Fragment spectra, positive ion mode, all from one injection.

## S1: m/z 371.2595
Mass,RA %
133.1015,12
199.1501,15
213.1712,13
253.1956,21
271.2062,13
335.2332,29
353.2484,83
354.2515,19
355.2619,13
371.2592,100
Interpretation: Precursor loses H2O to 353.2484. Low-mass fragments fit 133.1015 C10H13+. Eluted at 254 s.

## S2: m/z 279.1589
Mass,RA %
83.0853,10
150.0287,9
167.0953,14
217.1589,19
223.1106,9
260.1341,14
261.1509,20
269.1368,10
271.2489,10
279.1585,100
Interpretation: Ion formula probably C16H23O4+. Eluted at 255 s.

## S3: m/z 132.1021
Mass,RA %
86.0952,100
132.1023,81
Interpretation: Ion formula probably C6H14NO2+. This scan alone may not settle the call. Eluted at 254 s.

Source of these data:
Sample origin: Mus musculus
Instrument: maXis
Preparation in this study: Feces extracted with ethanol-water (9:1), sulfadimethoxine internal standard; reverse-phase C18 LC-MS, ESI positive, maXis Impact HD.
Strain: C57Bl/6
Method: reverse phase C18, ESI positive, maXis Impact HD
Treatment: high-fat diet
Time: 6 months
Material: feces
Antibiotics: none
Health: NASH, obesity, CD8KO
Extract: ethanol-water (9:1)
Genotype: Cd8a knockout
Title: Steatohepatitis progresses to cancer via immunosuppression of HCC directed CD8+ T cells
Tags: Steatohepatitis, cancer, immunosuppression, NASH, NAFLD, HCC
